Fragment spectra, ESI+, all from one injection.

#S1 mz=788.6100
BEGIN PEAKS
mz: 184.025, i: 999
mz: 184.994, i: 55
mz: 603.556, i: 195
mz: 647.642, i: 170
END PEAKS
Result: Tentative composition C44H87NO8P+. This scan alone may not settle the call. It comes off at 56.9 min.

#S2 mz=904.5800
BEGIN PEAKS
mz: 184.063, i: 999
mz: 185.090, i: 250
mz: 186.092, i: 87
mz: 286.924, i: 49
mz: 515.315, i: 32
mz: 592.801, i: 75
mz: 603.625, i: 108
mz: 604.657, i: 40
mz: 605.634, i: 188
mz: 617.771, i: 35
mz: 631.791, i: 46
mz: 636.287, i: 32
mz: 644.549, i: 37
mz: 721.620, i: 32
mz: 768.571, i: 260, annotation: C40H83NO10P+
mz: 782.583, i: 67
mz: 812.611, i: 39
mz: 819.738, i: 33
mz: 822.739, i: 73
mz: 844.622, i: 42
mz: 845.753, i: 68
mz: 887.653, i: 144
END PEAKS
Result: Tentative composition C47H87NO13P+. This scan alone may not settle the call. (p = 0.73). It comes off at 56.7 min.

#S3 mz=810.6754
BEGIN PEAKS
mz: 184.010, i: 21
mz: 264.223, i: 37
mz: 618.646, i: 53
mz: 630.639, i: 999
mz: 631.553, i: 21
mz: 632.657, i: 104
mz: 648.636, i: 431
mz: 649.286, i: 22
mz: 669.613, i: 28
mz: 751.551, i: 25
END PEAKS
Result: Ion formula C48H92NO8+; adduct and structure open. This scan alone may not settle the call. It comes off at 57.0 min.

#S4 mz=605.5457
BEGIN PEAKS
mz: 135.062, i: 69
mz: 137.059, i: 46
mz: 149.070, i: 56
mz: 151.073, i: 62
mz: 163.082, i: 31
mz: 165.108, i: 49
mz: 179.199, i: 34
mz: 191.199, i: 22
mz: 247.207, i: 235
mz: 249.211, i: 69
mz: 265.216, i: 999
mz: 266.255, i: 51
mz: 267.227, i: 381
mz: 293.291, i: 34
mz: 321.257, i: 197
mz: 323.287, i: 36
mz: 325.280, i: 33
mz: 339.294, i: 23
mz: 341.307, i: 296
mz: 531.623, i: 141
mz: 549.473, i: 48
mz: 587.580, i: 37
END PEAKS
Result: Ion formula C39H73O4+; adduct and structure open. This scan alone may not settle the call. It comes off at 57.2 min.

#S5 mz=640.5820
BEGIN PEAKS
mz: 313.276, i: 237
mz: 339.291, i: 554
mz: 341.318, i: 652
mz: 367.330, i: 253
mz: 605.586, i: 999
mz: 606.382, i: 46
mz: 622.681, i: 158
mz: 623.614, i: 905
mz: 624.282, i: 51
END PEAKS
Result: Tentative composition C39H78NO5+. This scan alone may not settle the call. Much of the strong signal is not assigned to this ion. It comes off at 56.9 min.

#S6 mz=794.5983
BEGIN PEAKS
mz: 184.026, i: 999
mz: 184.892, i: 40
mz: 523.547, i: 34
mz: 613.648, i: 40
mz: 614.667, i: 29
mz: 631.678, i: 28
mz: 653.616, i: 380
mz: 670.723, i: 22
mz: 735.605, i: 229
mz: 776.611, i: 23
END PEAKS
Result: Tentative composition C46H85NO7P+. This scan alone may not settle the call. It comes off at 57.1 min.

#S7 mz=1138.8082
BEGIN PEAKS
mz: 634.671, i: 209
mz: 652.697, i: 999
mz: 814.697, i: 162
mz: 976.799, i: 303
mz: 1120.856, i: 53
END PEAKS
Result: Tentative composition C60H116NO18+. This scan alone may not settle the call. It comes off at 57.0 min.

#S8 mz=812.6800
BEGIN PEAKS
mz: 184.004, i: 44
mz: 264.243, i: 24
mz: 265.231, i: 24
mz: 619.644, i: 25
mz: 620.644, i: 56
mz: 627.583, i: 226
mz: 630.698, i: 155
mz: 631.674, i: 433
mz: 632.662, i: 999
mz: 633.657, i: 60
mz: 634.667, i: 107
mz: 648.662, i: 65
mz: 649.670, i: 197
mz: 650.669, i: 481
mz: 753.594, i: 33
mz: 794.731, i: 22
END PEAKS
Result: Tentative composition C48H92NO8+. The selected precursor is its M+2 isotope peak. It comes off at 57.1 min.

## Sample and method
Species: Homo sapiens
Mass spectrometer: LTQ Orbitrap Velos
Preparation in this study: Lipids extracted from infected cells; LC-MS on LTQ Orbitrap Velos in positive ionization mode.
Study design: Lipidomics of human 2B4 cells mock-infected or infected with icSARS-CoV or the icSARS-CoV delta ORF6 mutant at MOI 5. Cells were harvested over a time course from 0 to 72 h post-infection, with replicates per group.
Material: cells
Strain: 2B4
Dose: MOI 5
Method: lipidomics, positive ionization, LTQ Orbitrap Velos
Treatment: icSARS-CoV delta ORF6 mutant infection
Time: 72 h post-infection
Data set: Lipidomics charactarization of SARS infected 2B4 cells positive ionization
Keywords: proteomics
